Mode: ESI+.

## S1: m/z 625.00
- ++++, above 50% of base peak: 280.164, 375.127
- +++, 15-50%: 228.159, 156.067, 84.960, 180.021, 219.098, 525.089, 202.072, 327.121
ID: Reads as inorganic or metal-containing ion. A better scan would help confirm this. Retention 150 s.

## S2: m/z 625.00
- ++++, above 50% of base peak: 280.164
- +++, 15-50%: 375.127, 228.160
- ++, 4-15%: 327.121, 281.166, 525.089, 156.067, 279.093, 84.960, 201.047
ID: Reads as inorganic or metal-containing ion. A better scan would help confirm this. Retention 151 s.

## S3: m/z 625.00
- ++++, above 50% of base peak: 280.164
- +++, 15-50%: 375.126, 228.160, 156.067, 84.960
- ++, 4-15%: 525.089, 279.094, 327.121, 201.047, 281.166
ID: Reads as inorganic or metal-containing ion. A better scan would help confirm this. Retention 150 s.

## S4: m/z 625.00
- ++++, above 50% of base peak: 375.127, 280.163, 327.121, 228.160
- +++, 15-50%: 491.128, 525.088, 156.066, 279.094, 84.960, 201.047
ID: Reads as inorganic or metal-containing ion. A better scan would help confirm this. Retention 151 s.

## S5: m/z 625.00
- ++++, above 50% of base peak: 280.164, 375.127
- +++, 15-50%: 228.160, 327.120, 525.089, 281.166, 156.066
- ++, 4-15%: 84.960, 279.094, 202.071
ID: Reads as inorganic or metal-containing ion. A better scan would help confirm this. Retention 151 s.

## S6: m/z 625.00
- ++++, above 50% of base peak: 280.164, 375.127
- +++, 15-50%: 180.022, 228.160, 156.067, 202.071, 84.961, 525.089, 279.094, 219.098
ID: Reads as inorganic or metal-containing ion. A better scan would help confirm this. Retention 150 s.

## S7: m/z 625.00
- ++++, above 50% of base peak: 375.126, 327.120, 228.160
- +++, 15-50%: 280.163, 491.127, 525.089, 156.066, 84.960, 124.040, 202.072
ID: Reads as inorganic or metal-containing ion. A better scan would help confirm this. Retention 152 s.

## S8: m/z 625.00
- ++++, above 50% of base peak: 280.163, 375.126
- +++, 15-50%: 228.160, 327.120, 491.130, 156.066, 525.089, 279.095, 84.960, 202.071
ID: Reads as inorganic or metal-containing ion. A better scan would help confirm this. Retention 151 s.

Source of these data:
Source given for the study: cover crops
Material: root exudate
Setting: hydroponic
Method: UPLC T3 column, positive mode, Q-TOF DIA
Data set: CoverCrop RootExudates LCMS/MS DIA
Repository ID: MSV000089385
